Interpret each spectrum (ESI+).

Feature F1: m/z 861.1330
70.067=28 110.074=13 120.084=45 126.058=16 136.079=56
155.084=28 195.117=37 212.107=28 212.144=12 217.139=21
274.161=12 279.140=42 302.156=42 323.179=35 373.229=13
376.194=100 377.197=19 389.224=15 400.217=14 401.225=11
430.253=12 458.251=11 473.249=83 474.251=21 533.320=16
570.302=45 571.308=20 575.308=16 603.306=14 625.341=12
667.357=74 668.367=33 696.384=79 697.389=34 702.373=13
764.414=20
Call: Small ions: 70.067 C4H8N+. Often a marker: 70.067 (proline immonium); isomers are possible. tR 270 s.

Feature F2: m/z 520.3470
86.098=4[C5H12N+] 104.109=27[C5H14NO+] 125.002=7 184.076=100[C12H10NO+] 185.079=7
337.278=4 502.336=4 520.349=12
Call: Ion C26H51NO7P+, likely [M+H]+ of C26H50NO7P; structure open. Class: Glycerophospholipids. tR 386 s.

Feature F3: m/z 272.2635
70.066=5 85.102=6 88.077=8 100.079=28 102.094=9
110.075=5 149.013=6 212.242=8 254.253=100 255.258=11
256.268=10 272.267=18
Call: Mass differences fit H2O to 254.253. Small ions: 102.094 C5H12NO+. tR 325 s.

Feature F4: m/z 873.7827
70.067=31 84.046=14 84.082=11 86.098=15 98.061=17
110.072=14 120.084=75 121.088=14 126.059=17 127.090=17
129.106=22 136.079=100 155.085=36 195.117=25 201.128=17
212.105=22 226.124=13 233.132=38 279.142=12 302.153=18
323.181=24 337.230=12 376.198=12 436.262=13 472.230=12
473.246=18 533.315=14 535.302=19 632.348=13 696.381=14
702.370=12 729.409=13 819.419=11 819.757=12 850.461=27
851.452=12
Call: Mass differences fit 3 H2O to 819.757. Small ions: 86.098 C5H12N+, 84.082 C5H10N+, 84.046 C4H6NO+, 70.067 C4H8N+. Often a marker: 86.098 (leucine or isoleucine immonium), 70.067 (proline immonium); isomers are possible. tR 272 s.

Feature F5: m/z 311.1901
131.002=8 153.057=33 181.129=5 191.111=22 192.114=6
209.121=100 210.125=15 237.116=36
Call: Ion formula probably C17H27O5+. A better scan would help confirm this. Some main peaks are unassigned, so the spectrum may be mixed. tR 330 s.

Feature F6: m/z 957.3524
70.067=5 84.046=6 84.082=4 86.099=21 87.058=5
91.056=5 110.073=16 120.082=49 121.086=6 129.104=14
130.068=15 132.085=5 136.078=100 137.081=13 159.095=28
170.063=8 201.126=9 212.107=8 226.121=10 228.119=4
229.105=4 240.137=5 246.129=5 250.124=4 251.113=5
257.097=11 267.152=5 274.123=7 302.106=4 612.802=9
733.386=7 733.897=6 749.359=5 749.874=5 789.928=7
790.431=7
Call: Small ions: 86.099 C5H12N+, 84.046 C4H6NO+. Often a marker: 86.099 (leucine or isoleucine immonium); isomers are possible. tR 318 s.

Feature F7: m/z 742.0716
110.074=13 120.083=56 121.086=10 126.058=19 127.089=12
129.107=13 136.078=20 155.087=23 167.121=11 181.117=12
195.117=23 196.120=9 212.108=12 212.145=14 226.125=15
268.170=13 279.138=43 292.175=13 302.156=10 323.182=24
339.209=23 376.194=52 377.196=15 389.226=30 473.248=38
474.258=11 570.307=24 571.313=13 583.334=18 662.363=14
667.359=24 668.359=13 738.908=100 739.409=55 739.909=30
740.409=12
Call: Small ions: 155.087 C12H11+. tR 263 s.

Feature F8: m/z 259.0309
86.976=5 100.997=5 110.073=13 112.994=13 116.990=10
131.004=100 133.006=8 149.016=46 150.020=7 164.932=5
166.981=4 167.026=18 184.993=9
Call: Likely metal adduct ion. tR 329 s.

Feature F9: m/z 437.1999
169.047=1[C6H10NaO4+] 259.100=2[C15H15O4+] 303.126=16[C17H19O5+] 304.130=2 305.130=1
437.200=100[C24H30NaO6+ (precursor)]
Call: Ion formula probably C24H30NaO6+. A better scan would help confirm this. tR 350 s.
Possible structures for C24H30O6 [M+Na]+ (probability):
- 0.16 Dimethyldibenzylidene sorbitol, Cc1ccc(C2OC3COC(c4ccc(C)c(C)c4)OC3C(C(O)CO)O2)cc1C
- 0.05 CCc1ccc(C2OC3COC(c4ccc(CC)cc4)OC3C(C(O)CO)O2)cc1
- 0.79 something else

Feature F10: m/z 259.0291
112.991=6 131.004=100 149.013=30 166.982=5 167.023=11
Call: Likely metal adduct ion. tR 362 s.

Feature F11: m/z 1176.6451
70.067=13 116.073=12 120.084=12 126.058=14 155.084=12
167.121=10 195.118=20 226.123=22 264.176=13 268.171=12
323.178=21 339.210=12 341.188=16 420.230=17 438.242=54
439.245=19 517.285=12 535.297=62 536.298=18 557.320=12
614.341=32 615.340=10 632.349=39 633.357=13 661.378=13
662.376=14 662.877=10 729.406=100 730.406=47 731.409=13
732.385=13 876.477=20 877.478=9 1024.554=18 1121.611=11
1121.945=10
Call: Small ions: 116.073 C5H10NO2+, 70.067 C4H8N+. tR 271 s.

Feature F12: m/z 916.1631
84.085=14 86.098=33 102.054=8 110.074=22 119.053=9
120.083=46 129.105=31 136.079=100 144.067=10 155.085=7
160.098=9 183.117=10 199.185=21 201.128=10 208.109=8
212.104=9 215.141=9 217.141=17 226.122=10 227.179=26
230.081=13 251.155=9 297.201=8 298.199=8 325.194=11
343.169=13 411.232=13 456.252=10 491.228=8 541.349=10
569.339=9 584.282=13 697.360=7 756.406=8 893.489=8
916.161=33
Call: Small ions: 102.054 C4H8NO2+, 86.098 C5H12N+. Often a marker: 86.098 (leucine or isoleucine immonium); isomers are possible. tR 280 s.

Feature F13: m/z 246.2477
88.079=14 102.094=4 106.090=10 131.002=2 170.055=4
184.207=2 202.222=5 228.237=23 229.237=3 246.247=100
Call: Mass differences fit H2O to 228.237. tR 279 s.

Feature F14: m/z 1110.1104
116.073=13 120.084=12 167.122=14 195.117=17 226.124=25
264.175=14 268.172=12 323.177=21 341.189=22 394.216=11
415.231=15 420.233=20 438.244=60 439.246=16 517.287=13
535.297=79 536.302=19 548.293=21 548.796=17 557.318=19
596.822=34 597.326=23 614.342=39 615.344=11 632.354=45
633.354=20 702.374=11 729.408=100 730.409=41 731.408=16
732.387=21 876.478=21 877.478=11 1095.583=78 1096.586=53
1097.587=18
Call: Small ions: 116.073 C5H10NO2+. tR 267 s.

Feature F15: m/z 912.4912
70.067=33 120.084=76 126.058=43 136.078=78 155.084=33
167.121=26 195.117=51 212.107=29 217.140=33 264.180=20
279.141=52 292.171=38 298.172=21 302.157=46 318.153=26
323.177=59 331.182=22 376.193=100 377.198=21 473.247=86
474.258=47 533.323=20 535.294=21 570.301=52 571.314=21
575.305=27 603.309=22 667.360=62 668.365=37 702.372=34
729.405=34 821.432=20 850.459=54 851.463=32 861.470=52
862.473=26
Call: Mass differences fit C3H9NO2 to 821.432. Small ions: 70.067 C4H8N+. Often a marker: 70.067 (proline immonium); isomers are possible. tR 270 s.

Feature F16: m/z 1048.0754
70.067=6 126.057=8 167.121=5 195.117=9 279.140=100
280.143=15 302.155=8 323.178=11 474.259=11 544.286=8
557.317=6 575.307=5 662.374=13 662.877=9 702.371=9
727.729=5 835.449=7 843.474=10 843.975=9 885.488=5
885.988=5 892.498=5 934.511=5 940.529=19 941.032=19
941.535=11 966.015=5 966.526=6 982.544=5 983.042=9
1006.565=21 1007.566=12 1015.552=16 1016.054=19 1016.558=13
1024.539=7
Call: Mass differences fit CH4O to 1016.054. Small ions: 126.057 C6H8NO2+, 70.067 C4H8N+. tR 257 s.

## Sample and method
Organism: Homo sapiens
Instrument: maXis
Extract: methanol
Material: saliva
Time: time point 7
Dataset: SEED - Saliva Metabolomics
Accession: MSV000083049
